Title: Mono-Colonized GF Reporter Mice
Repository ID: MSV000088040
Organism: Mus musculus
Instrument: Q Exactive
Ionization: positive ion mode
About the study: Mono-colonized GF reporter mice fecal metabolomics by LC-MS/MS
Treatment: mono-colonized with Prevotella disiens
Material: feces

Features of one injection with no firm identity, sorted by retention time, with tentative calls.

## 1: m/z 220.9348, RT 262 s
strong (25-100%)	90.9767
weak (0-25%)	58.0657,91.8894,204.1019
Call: Likely inorganic or metal-containing ion.

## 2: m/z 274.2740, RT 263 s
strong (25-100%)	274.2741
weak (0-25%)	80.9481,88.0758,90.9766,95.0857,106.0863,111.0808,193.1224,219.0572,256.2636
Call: Best ion formula, uncertain: C16H36NO2+.

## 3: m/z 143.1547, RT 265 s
strong (25-100%)	72.0811 [C4H10N+ (C4H9N lost)],79.0181,84.9598,88.0233,100.1122 [C6H14N+ (C2H5N lost)],114.1154,121.9664
weak (0-25%)	70.0129,98.0965 [C6H12N+ (C2H7N lost)],143.1546 [precursor]
Call: Likely formula C8H18N2 ([M+H]+, ion C8H19N2+).

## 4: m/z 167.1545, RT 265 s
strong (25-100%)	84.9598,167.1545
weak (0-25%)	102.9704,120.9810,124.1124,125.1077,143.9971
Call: Best ion formula, uncertain: C10H19N2+. The call may need more than this one scan. Some main peaks are unassigned, so the spectrum may be mixed.

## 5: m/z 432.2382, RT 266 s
strong (25-100%)	105.0700 [C8H9+],121.0650 [C8H9O+]
weak (0-25%)	69.0339 [C4H5O+],89.0598,90.9767,91.8900,93.0698 [C7H9+],95.0855 [C7H11+],133.0864,393.8268
Call: Best ion formula, uncertain: C24H34NO6+.
Candidates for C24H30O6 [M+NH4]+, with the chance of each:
  Cc1ccc(C2OC3COC(c4ccc(C(C)C)cc4)OC3C(C(O)CO)O2)cc1 (in silico) 0.11
  not listed 0.89

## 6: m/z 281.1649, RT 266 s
strong (25-100%)	225.1024 [C14H13N2O+ (C4H8 lost)],239.1182 [C15H15N2O+ (C3H6 lost)],281.1649 [precursor]
weak (0-25%)	82.9451,146.0603 [C9H8NO+ (C9H13N lost)],147.0682 [C9H9NO+•],188.1071 [C12H14NO+ (C6H7N lost)],189.1150 [C12H15NO+•],224.0946 [C14H12N2O+•],238.1099 [C15H14N2O+•]
Call: Best ion formula, uncertain: C18H21N2O+.

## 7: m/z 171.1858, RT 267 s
strong (25-100%)	100.1122 [C6H14N+ (C4H9N lost)],142.1468
weak (0-25%)	72.0447,72.0811 [C4H10N+ (C6H13N lost)],86.0965 [C5H12N+ (C5H11N lost)],89.0710,101.1156,113.1075 [C6H13N2+ (C4H10 lost)],128.1437 [C8H18N+ (C2H5N lost)],171.1859 [precursor]
Call: Likely formula C10H22N2 ([M+H]+, ion C10H23N2+).
Candidates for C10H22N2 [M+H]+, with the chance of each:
  N,N,N',N'-tetraethylethene-1,2-diamine, CCN(C=CN(CC)CC)CC 0.17
  not listed 0.83

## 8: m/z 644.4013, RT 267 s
strong (25-100%)	415.3211 [C27H43O3+],416.3247
weak (0-25%)	81.0701 [C6H9+],135.1172 [C10H15+],147.1172 [C11H15+],161.1327 [C12H17+],163.1485 [C12H19+],189.1642 [C14H21+],203.1803 [C15H23+],397.3107
Call: Likely formula C33H54O11 ([M+NH4]+, ion C33H58NO11+). Likely class: Steroids and steroid derivatives.

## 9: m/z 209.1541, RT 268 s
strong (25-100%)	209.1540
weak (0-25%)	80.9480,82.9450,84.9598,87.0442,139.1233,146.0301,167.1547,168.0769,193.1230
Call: Ion formula C13H21O2+; adduct and structure open. A better scan would help confirm this.

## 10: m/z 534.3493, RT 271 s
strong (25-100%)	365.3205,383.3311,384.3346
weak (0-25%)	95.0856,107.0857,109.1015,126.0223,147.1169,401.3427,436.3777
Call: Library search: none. Formula: undetermined. Low-mass fragments fit 147.1169 C11H15+, 109.1015 C8H13+, 107.0857 C8H11+, 95.0856 C7H11+.

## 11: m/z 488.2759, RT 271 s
strong (25-100%)	86.0966 [C5H12N+],116.0708 [C5H10NO2+]
weak (0-25%)	69.0703 [C5H9+],70.0655 [C4H8N+],80.9481,87.0999,117.0742
Call: Best ion formula, uncertain: C26H38N3O6+. Likely class: Carboxylic acids and derivatives.

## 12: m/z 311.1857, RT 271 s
strong (25-100%)	209.1176 [C12H17O3+ (C5H10O2 lost)],237.1124 [C13H17O4+ (C4H10O lost)]
weak (0-25%)	57.0705 [C4H9+],80.9480,153.0547 [C8H9O3+ (C9H18O2 lost)],210.1209,238.1160,255.1236 [C13H19O5+ (C4H8 lost)],293.1747 [C17H25O4+ (H2O lost)],295.1521
Call: Likely formula C17H26O5 ([M+H]+, ion C17H27O5+).

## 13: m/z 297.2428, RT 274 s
strong (25-100%)	67.0546 [C5H7+],69.0703 [C5H9+],81.0701 [C6H9+],95.0857 [C7H11+],109.1014 [C8H13+ (C10H20O3 lost)],123.1172 [C9H15+ (C9H18O3 lost)],279.2319 [C18H31O2+ (H2O lost)]
weak (0-25%)	93.0700 [C7H9+],121.1015 [C9H13+ (C9H20O3 lost)],135.1171 [C10H15+ (C8H18O3 lost)]
Call: Tentatively the lipid FA 18:1;O2 (C18H34O4, [M+H-H2O]+).

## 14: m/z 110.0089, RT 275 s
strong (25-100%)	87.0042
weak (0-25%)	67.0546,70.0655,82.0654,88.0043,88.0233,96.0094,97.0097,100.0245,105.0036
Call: Reads as magnesium adduct ion (MgC3H4NO2+).

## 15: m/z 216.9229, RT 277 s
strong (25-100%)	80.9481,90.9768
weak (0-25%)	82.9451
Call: Reads as salt cluster ion (C2O2ClF3Na3+).

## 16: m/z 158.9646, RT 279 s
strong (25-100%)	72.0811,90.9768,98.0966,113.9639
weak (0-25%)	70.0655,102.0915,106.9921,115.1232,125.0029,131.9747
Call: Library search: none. Formula: undetermined.

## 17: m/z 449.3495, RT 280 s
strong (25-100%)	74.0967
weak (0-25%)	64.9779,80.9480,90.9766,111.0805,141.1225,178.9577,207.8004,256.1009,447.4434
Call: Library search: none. Formula: undetermined. Low-mass fragments fit 111.0805 C7H11O+, 74.0967 C4H12N+.

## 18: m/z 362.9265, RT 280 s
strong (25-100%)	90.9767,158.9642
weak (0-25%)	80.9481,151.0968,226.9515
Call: Reads as salt cluster ion (C5H5O10Na6+).

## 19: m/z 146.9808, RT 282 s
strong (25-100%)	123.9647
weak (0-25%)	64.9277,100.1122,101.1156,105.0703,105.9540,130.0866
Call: Likely inorganic or metal-containing ion.

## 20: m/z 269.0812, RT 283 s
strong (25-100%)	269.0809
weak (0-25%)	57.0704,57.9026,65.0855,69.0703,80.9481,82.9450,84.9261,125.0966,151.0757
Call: Best ion formula, uncertain: C16H13O4+. Another ion of the same compound would help confirm this.

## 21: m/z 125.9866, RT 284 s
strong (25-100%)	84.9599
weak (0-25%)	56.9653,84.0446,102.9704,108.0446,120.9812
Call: Reads as calcium adduct ion (CaC3H4NO2+).

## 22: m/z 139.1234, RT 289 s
strong (25-100%)	139.1234 [precursor]
weak (0-25%)	56.9653,70.0655 [C4H8N+ (C4H7N lost)],72.0810 [C4H10N+ (C4H5N lost)],74.0967 [C4H12N+ (C4H3N lost)],97.0761 [C5H9N2+ (C3H6 lost)],98.0966 [C6H12N+ (C2H3N lost)],111.0918 [C6H11N2+ (C2H4 lost)],113.9640,116.9721
Call: Best ion formula, uncertain: C8H15N2+. The call may need more than this one scan.

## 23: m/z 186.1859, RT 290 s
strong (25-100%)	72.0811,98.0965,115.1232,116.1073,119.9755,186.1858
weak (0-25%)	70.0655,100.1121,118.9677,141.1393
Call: Likely formula C11H23NO ([M+H]+, ion C11H24NO+).

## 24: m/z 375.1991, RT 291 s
strong (25-100%)	358.1960 [C22H30O2S+•],375.1991 [precursor]
weak (0-25%)	57.0704 [C4H9+],90.9766,91.8900,155.0164 [C7H7O2S+],211.0791 [C11H15O2S+ (C11H16O lost)],319.1360 [C18H23O3S+ (C4H8 lost)],343.1731 [C21H27O2S+ (CH4O lost)],359.1998
Call: Likely formula C22H30O3S ([M+H]+, ion C22H31O3S+). Likely class: Benzene and substituted derivatives.
Candidates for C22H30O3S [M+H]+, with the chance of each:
  Cc1cc(O)c(C(C)(C)C)cc1S(=O)c1cc(C(C)(C)C)c(O)cc1C 0.36
  Cc1cc(S(=O)c2cc(C)c(O)c(C(C)(C)C)c2)cc(C(C)(C)C)c1O 0.18
  not listed 0.46

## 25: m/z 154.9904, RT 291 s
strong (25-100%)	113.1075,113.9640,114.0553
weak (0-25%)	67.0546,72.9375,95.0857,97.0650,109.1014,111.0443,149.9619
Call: Likely inorganic or metal-containing ion. A better scan would help confirm this.

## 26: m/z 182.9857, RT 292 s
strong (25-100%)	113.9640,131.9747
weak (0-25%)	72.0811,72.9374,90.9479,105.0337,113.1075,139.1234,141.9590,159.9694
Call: Likely inorganic or metal-containing ion.

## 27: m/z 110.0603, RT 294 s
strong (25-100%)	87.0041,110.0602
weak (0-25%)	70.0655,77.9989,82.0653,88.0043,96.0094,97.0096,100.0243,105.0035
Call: Best ion formula, uncertain: C6H8NO+. The call may need more than this one scan. Some main peaks are unassigned, so the spectrum may be mixed.

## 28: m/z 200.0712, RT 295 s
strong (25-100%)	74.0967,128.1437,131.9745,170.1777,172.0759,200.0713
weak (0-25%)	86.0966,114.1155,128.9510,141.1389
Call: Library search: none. Formula: undetermined. Mass differences fit CO to 172.0759.

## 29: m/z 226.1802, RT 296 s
strong (25-100%)	81.0701 [C6H9+ (C7H15NO2 lost)],83.0856 [C6H11+ (C7H13NO2 lost)],90.9766,95.0856 [C7H11+ (C6H13NO2 lost)],100.1122 [C6H14N+ (C7H10O2 lost)],109.1014 [C8H13+ (C5H11NO2 lost)],133.1014 [C10H13+ (C3H11NO2 lost)],175.1483
weak (0-25%)	151.1483 [C11H19+ (C2H5NO2 lost)],193.1596
Call: Best ion formula, uncertain: C13H24NO2+.

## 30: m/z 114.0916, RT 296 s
strong (25-100%)	70.0655 [C4H8N+ (C2H4O lost)],71.0294,72.0811 [C4H10N+ (C2H2O lost)],96.0808 [C6H10N+ (H2O lost)],114.0916 [precursor]
weak (0-25%)	55.0548 [C4H7+ (C2H5NO lost)],58.0656 [C3H8N+ (C3H4O lost)],74.0967,80.0346,98.0965
Call: Likely formula C6H11NO ([M+H]+, ion C6H12NO+).
Candidates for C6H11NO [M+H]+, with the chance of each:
  3-iminohexan-2-one, CCCC(=N)C(C)=O 0.08
  2-Acetylpyrrolidine, CC(=O)C1CCCN1 0.05
  5-iminohexan-2-one, CC(=N)CCC(C)=O 0.03
  not listed 0.84

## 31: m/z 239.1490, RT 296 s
strong (25-100%)	89.0598 [C4H9O2+ (C6H14O4 lost)],90.9768,100.1122,123.0806 [C8H11O+ (C2H12O5 lost)],133.0863 [C6H13O3+ (C4H10O3 lost)],146.0603,147.0683
weak (0-25%)	73.0287 [C3H5O2+ (C7H18O4 lost)],195.1236 [C8H19O5+ (C2H4O lost)],216.9508
Call: [M+H]+ of C10H22O6; best candidate, uncertain: pentaethylene glycol, OCCOCCOCCOCCOCCO.
Candidates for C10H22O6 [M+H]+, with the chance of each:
  pentaethylene glycol, OCCOCCOCCOCCOCCO 0.51
  not listed 0.49

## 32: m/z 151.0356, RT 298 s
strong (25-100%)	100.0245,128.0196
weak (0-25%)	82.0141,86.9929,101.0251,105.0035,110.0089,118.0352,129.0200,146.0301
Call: Reads as magnesium adduct ion (MgC5H7N2O2+).

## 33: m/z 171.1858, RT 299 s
strong (25-100%)	100.1122 [C6H14N+ (C4H9N lost)],142.1468
weak (0-25%)	72.0447,72.0811 [C4H10N+ (C6H13N lost)],86.0965 [C5H12N+ (C5H11N lost)],89.0710,101.1156,113.1076 [C6H13N2+ (C4H10 lost)],128.1437 [C8H18N+ (C2H5N lost)],171.1857 [precursor]
Call: Likely formula C10H22N2 ([M+H]+, ion C10H23N2+).
Candidates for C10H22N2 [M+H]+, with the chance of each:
  N,N,N',N'-tetraethylethene-1,2-diamine, CCN(C=CN(CC)CC)CC 0.17
  not listed 0.83

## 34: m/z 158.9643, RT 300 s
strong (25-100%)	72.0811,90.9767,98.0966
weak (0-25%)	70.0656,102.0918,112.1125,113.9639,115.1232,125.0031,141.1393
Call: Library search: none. Formula: undetermined.
